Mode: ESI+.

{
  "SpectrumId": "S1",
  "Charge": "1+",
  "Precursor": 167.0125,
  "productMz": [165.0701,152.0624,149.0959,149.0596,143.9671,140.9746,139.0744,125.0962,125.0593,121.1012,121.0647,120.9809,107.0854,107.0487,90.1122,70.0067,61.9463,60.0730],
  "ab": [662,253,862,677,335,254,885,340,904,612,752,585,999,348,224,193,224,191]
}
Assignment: Likely inorganic or metal-containing ion. This scan alone may not settle the call. Observed at 242 s.

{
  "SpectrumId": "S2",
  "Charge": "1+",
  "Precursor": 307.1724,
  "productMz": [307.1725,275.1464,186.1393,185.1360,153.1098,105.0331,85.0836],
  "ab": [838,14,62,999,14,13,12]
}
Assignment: Ranked ion formulas (unconfirmed): C18H27O2S+ (score 0.76, explains 87%). The first would be C18H26O2S as [M+H]+. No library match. Observed at 246 s.

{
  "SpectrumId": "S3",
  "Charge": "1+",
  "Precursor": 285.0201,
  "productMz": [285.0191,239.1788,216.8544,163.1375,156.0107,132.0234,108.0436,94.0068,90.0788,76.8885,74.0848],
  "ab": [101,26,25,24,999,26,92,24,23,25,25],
  "ion": ["precursor","","","","C6H6NO2S+ (*S(=O)(=O)c1ccc(N)cc1)","","C6H6NO+ loss of C4H4ClN3OS","","","",""]
}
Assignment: [M+H]+ of C10H9ClN4O2S, probably Sulfachloropyridazine, Nc1ccc(S(=O)(=O)Nc2ccc(Cl)nn2)cc1. Likely class: Benzene and substituted derivatives. Observed at 249 s.
Possible structures for C10H9ClN4O2S [M+H]+ (probability): Sulfachloropyridazine, Nc1ccc(S(=O)(=O)Nc2ccc(Cl)nn2)cc1, p=0.74; Sulfaclozine, Nc1ccc(S(=O)(=O)Nc2cncc(Cl)n2)cc1, p=0.18; sulfachlorpyrazine, Nc1ccc(S(=O)(=O)Nc2cnc(Cl)cn2)cc1, p=0.04; not listed, p=0.04

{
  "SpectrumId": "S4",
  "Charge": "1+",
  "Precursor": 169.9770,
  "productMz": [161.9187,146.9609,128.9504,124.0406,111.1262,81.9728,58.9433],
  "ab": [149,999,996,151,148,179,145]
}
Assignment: Likely inorganic or metal-containing ion. This scan alone may not settle the call. Observed at 244 s.

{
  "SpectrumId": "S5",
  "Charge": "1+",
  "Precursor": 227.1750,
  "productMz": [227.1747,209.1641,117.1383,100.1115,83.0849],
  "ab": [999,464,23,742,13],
  "ion": ["precursor","C12H21N2O+ loss of H2O","","C6H14N+ loss of C6H9NO2",""]
}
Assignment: Tentatively 1,8-diazacyclotetradecane-2,7-dione, O=C1CCCCC(=O)NCCCCCCN1 (C12H22N2O2, [M+H]+). Observed at 267 s.
Possible structures for C12H22N2O2 [M+H]+ (probability): 1,8-diazacyclotetradecane-2,7-dione, O=C1CCCCC(=O)NCCCCCCN1, p=0.65; not listed, p=0.35

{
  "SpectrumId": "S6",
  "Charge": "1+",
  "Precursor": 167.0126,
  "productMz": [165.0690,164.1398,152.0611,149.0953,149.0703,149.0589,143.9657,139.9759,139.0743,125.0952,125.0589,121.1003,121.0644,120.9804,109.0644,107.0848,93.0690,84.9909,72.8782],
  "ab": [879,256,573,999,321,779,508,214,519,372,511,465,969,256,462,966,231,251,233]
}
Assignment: Likely inorganic or metal-containing ion. This scan alone may not settle the call. Observed at 278 s.

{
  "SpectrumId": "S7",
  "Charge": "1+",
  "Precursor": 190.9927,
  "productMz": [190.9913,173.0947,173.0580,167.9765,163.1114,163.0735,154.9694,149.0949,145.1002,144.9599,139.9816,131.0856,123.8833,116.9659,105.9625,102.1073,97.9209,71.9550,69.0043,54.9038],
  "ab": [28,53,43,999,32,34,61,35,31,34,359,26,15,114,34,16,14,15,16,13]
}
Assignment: Likely inorganic or metal-containing ion. Observed at 261 s.

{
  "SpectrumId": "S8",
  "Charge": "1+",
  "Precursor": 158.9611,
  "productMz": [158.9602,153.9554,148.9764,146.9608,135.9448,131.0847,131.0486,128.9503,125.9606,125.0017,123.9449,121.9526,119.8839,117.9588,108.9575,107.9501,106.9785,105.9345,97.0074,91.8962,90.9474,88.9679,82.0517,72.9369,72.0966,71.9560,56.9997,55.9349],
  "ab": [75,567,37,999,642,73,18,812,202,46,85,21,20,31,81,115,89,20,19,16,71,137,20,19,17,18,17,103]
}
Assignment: Likely inorganic or metal-containing ion. Observed at 272 s.

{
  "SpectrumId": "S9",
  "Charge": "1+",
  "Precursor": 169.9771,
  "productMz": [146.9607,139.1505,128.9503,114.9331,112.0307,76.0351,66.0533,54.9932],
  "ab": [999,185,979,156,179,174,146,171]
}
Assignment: Likely inorganic or metal-containing ion. This scan alone may not settle the call. Observed at 289 s.

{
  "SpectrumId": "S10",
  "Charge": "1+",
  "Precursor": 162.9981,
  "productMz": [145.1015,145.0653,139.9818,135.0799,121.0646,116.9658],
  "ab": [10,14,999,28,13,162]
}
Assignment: Likely inorganic or metal-containing ion. Observed at 280 s.

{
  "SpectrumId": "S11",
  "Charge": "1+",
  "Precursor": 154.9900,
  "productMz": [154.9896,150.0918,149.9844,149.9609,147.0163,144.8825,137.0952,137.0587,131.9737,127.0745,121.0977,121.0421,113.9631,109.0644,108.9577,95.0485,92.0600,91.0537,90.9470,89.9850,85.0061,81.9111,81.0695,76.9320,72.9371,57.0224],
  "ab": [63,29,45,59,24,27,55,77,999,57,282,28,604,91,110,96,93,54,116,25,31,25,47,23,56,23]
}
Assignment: Likely inorganic or metal-containing ion. Observed at 243 s.

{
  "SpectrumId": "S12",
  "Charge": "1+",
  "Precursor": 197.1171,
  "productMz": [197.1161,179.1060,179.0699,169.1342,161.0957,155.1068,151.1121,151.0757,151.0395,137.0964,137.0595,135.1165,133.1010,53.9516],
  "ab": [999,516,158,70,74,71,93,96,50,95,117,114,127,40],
  "ion": ["precursor","C11H15O2+ loss of H2O","","","C11H13O+ loss of 2 H2O","C9H15O2+ loss of C2H2O","C10H15O+ loss of CH2O2","C9H11O2+ loss of C2H6O","","C9H13O+ loss of C2H4O2","C8H9O2+ loss of C3H8O","C10H15+ loss of CH2O3","C10H13+ loss of CH2O2 + H2O",""]
}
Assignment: [M+H]+ of C11H16O3; probably Loliolide, CC1(C)CC(O)CC2(C)OC(=O)C=C12 or a near isomer. Likely class: Benzofurans. Observed at 271 s.
Possible structures for C11H16O3 [M+H]+ (probability): Loliolide, CC1(C)CC(O)CC2(C)OC(=O)C=C12, p=0.42; not listed, p=0.58

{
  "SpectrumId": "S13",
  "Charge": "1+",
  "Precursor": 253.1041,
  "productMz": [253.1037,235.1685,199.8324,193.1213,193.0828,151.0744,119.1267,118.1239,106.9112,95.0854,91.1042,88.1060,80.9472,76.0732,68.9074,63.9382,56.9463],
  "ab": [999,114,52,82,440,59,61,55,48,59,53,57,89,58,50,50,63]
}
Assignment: Ion formula probably C11H18NaO5+. This scan alone may not settle the call. Observed at 291 s.

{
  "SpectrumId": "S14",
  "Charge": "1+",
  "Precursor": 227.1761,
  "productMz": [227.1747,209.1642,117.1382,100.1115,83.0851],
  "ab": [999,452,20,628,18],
  "ion": ["precursor","C12H21N2O+ loss of H2O","","C6H14N+ loss of C6H9NO2",""]
}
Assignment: Tentatively 1,8-diazacyclotetradecane-2,7-dione, O=C1CCCCC(=O)NCCCCCCN1 (C12H22N2O2, [M+H]+). Observed at 296 s.
Possible structures for C12H22N2O2 [M+H]+ (probability): 1,8-diazacyclotetradecane-2,7-dione, O=C1CCCCC(=O)NCCCCCCN1, p=0.65; not listed, p=0.35

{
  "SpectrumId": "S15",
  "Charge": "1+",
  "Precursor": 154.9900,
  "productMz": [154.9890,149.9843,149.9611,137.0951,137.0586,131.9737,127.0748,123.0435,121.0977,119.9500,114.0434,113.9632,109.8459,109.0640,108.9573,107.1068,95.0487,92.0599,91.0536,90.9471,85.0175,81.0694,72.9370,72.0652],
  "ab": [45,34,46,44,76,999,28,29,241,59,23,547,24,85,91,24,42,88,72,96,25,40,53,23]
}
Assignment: Likely inorganic or metal-containing ion. Observed at 269 s.

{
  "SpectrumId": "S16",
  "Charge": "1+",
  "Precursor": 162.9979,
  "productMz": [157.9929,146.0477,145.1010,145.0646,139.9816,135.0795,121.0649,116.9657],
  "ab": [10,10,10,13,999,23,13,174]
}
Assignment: Likely inorganic or metal-containing ion. This scan alone may not settle the call. Observed at 253 s.

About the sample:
Acquired on: LTQ Orbitrap Elite
Run type: blank
Data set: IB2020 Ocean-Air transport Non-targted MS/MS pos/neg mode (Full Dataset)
